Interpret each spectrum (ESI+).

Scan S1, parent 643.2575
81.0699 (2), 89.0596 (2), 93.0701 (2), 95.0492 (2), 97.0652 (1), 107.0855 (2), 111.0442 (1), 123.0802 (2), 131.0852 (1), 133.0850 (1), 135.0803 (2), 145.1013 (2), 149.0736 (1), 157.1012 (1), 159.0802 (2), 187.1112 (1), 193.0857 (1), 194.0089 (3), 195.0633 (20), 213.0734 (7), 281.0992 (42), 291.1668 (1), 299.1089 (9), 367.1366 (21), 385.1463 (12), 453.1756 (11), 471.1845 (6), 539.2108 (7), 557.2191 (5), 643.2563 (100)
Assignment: Likely CC(O)CC(=O)OC(C)CC(=O)OC(C)CC(=O)OC(C)CC(=O)OC(C)CC(=O)OC(C)CC(=O)OC(C)CC(=O)O (C28H44O15, [M+Na]+). Class: Carboxylic acids and derivatives. (p = 0.78). Retention time: 531 s.
Ranked candidates for C28H44O15 [M+Na]+: CC(O)CC(=O)OC(C)CC(=O)OC(C)CC(=O)OC(C)CC(=O)OC(C)CC(=O)OC(C)CC(=O)OC(C)CC(=O)O (0.78); something else (0.22)

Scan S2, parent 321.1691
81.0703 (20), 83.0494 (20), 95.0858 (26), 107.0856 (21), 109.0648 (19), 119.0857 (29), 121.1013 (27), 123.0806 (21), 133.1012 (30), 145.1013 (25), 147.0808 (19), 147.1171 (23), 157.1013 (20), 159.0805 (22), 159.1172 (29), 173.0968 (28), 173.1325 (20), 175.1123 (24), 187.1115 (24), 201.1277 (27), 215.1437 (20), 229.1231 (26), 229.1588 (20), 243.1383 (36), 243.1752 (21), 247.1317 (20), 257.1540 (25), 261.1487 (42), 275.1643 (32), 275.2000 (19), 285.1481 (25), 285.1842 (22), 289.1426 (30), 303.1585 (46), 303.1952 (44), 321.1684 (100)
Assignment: C18H25O5+; most likely C18H24O5 as [M+H]+. No structure assigned. (p = 0.85). Retention time: 535 s.

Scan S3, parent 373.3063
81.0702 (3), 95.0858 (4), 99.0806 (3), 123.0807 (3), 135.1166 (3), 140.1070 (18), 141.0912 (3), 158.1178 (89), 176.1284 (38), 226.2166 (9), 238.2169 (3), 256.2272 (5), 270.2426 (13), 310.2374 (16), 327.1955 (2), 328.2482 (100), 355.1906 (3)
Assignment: Best ion formula, uncertain: C20H41N2O4+. (p = 0.71). Retention time: 536 s.

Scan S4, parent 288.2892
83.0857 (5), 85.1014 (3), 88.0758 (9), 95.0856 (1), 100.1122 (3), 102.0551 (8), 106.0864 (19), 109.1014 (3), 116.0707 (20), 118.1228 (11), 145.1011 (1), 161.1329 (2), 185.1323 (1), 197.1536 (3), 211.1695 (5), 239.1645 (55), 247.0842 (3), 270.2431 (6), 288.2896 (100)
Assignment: Best ion formula, uncertain: C17H38NO2+. This scan alone may not settle the call. Retention time: 536 s.

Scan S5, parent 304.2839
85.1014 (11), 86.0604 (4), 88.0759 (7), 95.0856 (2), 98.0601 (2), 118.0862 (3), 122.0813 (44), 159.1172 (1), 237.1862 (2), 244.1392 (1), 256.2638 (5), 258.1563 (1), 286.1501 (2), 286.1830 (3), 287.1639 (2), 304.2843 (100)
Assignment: [M+H]+ of C17H37NO3; a weak lead is N,N-bis(2-hydroxyethyl)tridecan-1-amine oxide, CCCCCCCCCCCCC[N+]([O-])(CCO)CCO or something close to it. Class: Organonitrogen compounds. (p = 0.62). Retention time: 537 s.
Ranked candidates for C17H37NO3 [M+H]+: N,N-bis(2-hydroxyethyl)tridecan-1-amine oxide, CCCCCCCCCCCCC[N+]([O-])(CCO)CCO (0.62); something else (0.38)

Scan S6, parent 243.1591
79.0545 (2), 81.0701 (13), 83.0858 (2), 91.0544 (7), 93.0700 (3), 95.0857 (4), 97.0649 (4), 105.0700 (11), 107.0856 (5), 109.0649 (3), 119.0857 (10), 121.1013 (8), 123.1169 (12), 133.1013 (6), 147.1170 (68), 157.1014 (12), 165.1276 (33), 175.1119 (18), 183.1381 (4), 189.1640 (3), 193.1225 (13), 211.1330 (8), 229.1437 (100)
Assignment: A weak lead: FA 12:2;O2 methyl ester, C13H22O4, [M+H]+. (p = 0.55). Retention time: 537 s.

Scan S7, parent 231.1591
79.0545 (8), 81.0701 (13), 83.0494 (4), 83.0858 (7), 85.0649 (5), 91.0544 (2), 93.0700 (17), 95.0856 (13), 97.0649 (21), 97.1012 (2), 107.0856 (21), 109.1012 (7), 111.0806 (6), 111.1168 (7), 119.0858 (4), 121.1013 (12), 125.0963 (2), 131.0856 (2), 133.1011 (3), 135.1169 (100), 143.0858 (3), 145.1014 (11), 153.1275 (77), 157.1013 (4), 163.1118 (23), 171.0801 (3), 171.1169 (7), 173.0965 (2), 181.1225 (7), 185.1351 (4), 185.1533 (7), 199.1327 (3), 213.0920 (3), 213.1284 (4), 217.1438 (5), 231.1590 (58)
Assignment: [M+H]+ of C12H22O4; a weak lead is 11-methoxy-11-oxoundecanoic acid, COC(=O)CCCCCCCCCC(=O)O or something close to it. (p = 0.51). Retention time: 539 s.
Ranked candidates for C12H22O4 [M+H]+: 11-methoxy-11-oxoundecanoic acid, COC(=O)CCCCCCCCCC(=O)O (0.18); Dodecanedioic acid, O=C(O)CCCCCCCCCCC(=O)O (0.13); something else (0.69)

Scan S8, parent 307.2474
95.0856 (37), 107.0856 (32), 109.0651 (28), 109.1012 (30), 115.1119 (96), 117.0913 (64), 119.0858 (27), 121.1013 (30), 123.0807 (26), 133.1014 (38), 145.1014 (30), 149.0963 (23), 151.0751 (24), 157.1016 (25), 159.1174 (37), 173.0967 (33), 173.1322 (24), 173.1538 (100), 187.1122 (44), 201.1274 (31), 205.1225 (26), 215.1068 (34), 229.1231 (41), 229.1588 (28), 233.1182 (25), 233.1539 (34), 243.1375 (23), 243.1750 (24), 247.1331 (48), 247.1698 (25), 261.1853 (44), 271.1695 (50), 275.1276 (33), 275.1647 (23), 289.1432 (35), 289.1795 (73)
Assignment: The ion is C16H35O5+. This scan alone may not settle the call. Retention time: 541 s.

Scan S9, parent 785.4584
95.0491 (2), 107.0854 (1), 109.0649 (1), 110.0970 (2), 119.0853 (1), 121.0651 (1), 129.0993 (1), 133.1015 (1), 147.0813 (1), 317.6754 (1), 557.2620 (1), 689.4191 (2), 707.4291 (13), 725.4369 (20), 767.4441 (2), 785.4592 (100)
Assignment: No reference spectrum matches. No confident formula. Losses from the precursor: C2H4O2 to 725.4369. By mass alone: 133.1015 C10H13+, 110.0970 C7H12N+, 109.0649 C7H9O+, 107.0854 C8H11+, 95.0491 C6H7O+. Retention time: 542 s.

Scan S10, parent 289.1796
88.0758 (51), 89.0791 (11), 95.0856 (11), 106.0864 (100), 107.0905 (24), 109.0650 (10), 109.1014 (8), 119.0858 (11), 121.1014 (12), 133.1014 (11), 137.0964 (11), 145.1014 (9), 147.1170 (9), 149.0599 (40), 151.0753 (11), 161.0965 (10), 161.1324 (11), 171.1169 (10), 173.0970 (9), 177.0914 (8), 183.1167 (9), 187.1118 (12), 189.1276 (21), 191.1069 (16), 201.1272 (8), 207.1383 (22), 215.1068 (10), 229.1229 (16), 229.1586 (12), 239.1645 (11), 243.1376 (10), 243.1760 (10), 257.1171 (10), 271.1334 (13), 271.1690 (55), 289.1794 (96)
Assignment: The ion is C18H25O3+. (p = 0.98). Retention time: 543 s.

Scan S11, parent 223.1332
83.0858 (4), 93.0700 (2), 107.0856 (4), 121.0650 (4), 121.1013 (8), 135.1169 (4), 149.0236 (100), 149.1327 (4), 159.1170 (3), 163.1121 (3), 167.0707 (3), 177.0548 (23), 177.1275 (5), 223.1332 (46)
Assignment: C13H19O3+; most likely C13H18O3 as [M+H]+. No structure assigned. Much of the strong signal is not assigned to this ion. Retention time: 545 s.

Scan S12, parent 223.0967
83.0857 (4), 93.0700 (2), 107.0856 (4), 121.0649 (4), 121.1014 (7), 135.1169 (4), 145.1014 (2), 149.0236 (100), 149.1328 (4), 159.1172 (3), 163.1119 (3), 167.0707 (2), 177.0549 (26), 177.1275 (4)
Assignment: [M+H]+ of C12H14O4; a weak lead is Diethyl phthalate, CCOC(=O)c1ccccc1C(=O)OCC or something close to it. (p = 0.60). Retention time: 546 s.
Ranked candidates for C12H14O4 [M+H]+: Diethyl phthalate, CCOC(=O)c1ccccc1C(=O)OCC (0.46); something else (0.54)

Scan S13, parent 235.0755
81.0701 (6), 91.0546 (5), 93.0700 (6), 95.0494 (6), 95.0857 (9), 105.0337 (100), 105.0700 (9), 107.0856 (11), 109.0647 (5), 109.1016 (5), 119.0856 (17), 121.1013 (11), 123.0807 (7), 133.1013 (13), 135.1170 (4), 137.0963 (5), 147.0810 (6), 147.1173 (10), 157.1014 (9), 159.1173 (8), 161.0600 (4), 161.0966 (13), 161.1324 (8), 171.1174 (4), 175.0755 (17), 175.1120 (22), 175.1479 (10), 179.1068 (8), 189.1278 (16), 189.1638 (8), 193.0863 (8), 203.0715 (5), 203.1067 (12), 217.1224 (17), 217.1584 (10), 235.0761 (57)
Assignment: Best ion formula, uncertain: C16H11O2+. Retention time: 547 s.

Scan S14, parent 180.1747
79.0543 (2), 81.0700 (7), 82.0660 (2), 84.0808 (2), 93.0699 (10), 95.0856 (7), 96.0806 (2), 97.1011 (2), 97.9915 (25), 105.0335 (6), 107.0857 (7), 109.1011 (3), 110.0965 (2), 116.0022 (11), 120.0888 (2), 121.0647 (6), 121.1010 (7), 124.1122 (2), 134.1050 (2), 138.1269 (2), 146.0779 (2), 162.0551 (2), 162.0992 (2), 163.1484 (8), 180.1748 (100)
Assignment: The ion is C12H22N+. May be an in-source fragment. (p = 0.94). Retention time: 550 s.

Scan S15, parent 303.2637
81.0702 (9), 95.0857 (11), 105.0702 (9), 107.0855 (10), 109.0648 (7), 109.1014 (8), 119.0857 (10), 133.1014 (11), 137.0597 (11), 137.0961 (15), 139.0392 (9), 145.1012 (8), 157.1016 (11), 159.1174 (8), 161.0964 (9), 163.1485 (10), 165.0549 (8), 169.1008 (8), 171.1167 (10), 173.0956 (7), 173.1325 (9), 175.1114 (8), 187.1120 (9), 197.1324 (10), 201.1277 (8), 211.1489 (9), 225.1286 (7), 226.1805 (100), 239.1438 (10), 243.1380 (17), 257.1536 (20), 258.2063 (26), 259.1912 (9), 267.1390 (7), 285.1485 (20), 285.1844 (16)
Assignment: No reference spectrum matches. Tentative formulas, best first: C16H35N2O3+ 0.11. Losses from the precursor: C2H7N to 258.2063. By mass alone: 95.0857 C7H11+, 81.0702 C6H9+. Retention time: 551 s.

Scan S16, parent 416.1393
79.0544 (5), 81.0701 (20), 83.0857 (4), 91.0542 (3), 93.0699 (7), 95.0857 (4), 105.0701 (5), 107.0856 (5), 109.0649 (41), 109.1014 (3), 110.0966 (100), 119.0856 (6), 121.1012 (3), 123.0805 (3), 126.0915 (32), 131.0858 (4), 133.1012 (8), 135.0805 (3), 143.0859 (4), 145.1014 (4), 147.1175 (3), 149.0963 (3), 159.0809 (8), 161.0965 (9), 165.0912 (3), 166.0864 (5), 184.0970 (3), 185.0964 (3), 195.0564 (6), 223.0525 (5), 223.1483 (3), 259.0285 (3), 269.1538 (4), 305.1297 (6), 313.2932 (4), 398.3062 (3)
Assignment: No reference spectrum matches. No confident formula. By mass alone: 133.1012 C10H13+, 126.0915 C7H12NO+, 110.0966 C7H12N+, 109.0649 C7H9O+, 81.0701 C6H9+. Retention time: 552 s.

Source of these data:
Source given for the study: environmental samples
Acquired on: Q-Exactive
Preparation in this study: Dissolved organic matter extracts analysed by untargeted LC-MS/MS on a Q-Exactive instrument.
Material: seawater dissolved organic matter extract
Method: Q-Exactive LC-MS/MS
Study: DOM Scripps Pier - 02162016
Repository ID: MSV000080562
